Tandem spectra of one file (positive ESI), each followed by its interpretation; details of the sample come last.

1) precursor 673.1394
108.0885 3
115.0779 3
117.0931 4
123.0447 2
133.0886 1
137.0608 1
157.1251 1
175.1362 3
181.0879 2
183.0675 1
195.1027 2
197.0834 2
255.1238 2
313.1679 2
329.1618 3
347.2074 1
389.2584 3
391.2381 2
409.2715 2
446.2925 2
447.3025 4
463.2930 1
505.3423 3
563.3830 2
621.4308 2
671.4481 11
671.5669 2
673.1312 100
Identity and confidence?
By mass alone: 137.0608 C8H9O2+, 123.0447 C7H7O2+. tR 600 s.

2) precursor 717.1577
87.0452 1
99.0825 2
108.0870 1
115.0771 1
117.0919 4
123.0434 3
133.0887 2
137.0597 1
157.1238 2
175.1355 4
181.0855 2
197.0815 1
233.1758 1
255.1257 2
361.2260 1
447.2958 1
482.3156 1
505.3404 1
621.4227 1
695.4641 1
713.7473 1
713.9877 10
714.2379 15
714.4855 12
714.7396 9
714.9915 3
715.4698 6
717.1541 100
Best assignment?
By mass alone: 157.1238 C9H17O2+, 117.0919 C6H13O2+, 87.0452 C4H7O2+. tR 593 s.

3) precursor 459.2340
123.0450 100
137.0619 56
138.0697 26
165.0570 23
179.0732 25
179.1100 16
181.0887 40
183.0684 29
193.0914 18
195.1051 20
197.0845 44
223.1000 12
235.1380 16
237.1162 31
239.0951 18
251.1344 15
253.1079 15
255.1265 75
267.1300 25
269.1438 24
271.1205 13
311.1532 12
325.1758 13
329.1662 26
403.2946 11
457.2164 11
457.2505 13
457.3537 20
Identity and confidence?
By mass alone: 123.0450 C7H7O2+. tR 714 s.

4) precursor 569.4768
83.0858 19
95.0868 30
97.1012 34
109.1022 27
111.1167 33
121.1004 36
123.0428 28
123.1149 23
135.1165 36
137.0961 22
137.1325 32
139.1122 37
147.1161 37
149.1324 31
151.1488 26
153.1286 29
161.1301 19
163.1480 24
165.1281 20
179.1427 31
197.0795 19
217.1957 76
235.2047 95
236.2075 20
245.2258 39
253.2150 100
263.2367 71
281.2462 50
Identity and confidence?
Best ion formula, uncertain: C34H65O6+. This ion alone may not settle the call. tR 497 s.

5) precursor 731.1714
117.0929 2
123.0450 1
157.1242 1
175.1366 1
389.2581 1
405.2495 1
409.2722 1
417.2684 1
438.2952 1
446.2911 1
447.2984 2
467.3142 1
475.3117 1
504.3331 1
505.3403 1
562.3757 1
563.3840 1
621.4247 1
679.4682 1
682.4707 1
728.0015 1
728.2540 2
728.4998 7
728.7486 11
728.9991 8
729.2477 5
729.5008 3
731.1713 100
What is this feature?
By mass alone: 123.0450 C7H7O2+. tR 635 s.

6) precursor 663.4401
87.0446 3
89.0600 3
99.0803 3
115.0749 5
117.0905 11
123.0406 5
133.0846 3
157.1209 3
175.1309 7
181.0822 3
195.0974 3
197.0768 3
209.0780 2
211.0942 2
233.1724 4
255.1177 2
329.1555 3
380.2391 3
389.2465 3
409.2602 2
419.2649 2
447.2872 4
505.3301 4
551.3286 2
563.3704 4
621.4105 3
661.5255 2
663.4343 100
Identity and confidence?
By mass alone: 89.0600 C4H9O2+, 87.0446 C4H7O2+. tR 576 s.

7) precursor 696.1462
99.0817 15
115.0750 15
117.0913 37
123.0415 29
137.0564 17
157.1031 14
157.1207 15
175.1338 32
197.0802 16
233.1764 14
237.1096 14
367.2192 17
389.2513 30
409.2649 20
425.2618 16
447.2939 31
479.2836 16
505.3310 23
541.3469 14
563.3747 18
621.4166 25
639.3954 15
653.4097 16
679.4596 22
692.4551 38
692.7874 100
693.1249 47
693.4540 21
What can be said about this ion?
By mass alone: 99.0817 C6H11O+. tR 586 s.

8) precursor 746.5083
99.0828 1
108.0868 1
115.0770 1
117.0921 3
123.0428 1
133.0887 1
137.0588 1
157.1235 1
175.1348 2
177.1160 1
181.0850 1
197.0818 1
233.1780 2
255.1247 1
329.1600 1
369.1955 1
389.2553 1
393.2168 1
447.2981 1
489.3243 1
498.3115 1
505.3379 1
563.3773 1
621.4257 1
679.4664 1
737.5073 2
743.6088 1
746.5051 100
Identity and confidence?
By mass alone: 157.1235 C9H17O2+, 117.0921 C6H13O2+. tR 592 s.

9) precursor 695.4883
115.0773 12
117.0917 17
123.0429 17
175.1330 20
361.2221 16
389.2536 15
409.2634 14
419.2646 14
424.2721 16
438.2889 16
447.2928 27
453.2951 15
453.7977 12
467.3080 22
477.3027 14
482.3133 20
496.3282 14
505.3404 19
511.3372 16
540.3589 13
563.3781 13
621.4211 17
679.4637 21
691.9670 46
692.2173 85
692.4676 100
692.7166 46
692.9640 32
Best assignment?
By mass alone: 117.0917 C6H13O2+. tR 629 s.

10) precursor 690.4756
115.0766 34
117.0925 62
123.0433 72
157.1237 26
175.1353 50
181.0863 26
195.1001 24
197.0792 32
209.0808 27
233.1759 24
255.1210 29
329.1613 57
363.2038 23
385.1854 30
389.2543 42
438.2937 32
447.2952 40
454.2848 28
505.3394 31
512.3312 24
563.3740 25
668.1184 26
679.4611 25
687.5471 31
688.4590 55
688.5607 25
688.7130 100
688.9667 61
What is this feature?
By mass alone: 157.1237 C9H17O2+, 115.0766 C6H11O2+. tR 589 s.

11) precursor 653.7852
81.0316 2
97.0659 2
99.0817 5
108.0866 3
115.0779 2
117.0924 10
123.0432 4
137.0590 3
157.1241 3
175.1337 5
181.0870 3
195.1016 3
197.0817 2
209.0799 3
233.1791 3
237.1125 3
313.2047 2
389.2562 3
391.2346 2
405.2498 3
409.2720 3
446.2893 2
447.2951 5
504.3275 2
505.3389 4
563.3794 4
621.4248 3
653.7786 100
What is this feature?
By mass alone: 99.0817 C6H11O+, 97.0659 C6H9O+. tR 589 s.

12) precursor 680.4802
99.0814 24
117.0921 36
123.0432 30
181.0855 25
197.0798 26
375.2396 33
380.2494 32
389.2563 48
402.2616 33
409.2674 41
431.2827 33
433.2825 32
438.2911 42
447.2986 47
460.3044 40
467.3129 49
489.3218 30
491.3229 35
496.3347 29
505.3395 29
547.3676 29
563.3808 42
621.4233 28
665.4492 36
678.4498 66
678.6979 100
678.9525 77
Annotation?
By mass alone: 117.0921 C6H13O2+, 99.0814 C6H11O+. tR 632 s.

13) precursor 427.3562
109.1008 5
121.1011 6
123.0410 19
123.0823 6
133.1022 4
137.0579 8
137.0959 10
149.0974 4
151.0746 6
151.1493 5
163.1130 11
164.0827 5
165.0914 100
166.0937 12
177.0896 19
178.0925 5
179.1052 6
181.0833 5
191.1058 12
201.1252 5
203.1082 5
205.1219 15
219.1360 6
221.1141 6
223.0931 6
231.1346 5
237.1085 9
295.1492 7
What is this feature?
Ion C29H47O2+, likely [M+H]+ of C29H46O2; structure open. This scan alone may not settle the call. tR 494 s.
Possible structures for C29H46O2 [M+H]+ (probability): CC(C)=CCCC(C)=CCCC(C)CCCC1(C)CCc2c(C)c(O)c(C)c(C)c2O1, p=10%; Cc1c(C)c2c(c(C)c1O)CCC(C)(CCCC(C)CC=CC(C)C=CCC(C)C)O2, p=3%; other, p=87%

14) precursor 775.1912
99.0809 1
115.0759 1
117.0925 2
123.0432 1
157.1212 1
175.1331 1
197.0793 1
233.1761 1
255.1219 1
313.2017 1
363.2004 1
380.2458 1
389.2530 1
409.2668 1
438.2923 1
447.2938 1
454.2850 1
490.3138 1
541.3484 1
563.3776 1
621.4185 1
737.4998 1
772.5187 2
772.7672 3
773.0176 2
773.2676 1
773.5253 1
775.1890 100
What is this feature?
By mass alone: 115.0759 C6H11O2+, 99.0809 C6H11O+. tR 628 s.

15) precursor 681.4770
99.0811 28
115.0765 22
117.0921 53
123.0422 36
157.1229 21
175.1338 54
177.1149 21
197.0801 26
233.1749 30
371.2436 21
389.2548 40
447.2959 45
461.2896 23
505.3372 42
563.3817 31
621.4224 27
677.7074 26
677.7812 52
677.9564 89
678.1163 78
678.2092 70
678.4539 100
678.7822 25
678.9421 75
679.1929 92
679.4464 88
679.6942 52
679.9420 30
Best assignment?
By mass alone: 157.1229 C9H17O2+, 117.0921 C6H13O2+, 115.0765 C6H11O2+, 99.0811 C6H11O+. tR 588 s.

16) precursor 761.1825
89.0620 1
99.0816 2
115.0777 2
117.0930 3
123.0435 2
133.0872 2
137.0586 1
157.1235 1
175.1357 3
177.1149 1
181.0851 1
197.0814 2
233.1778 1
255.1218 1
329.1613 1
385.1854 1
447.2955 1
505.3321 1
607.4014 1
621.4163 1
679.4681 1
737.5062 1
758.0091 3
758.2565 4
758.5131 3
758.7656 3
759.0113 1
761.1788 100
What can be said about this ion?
By mass alone: 157.1235 C9H17O2+, 133.0872 C6H13O3+, 99.0816 C6H11O+. tR 590 s.

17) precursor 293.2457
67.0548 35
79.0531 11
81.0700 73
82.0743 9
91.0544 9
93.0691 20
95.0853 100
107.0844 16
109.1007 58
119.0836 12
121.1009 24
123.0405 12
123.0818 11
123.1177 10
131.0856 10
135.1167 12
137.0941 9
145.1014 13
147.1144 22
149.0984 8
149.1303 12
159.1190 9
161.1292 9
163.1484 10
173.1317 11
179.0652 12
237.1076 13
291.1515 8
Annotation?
Tentatively the lipid FA 18:3 methyl ester (C19H32O2, [M+H]+). tR 517 s.

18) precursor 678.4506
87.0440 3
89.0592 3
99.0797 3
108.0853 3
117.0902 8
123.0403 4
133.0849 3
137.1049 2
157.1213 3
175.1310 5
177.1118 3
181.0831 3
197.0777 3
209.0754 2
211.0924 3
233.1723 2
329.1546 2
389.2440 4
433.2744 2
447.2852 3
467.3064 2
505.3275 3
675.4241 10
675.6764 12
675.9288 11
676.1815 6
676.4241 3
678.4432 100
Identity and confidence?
By mass alone: 89.0592 C4H9O2+, 87.0440 C4H7O2+. tR 573 s.

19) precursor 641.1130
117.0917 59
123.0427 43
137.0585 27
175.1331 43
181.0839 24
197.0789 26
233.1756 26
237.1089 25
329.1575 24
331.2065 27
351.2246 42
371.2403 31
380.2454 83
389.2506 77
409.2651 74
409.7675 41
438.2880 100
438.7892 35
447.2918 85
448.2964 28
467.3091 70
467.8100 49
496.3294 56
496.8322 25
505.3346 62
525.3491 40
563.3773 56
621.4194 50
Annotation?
By mass alone: 117.0917 C6H13O2+. tR 626 s.

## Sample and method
Source: Mus musculus
Instrument: maXis
Preparation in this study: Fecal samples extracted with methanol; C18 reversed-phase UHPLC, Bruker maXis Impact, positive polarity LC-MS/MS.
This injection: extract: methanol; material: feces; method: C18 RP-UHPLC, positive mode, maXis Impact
Dataset: SEED Mouse Fecal
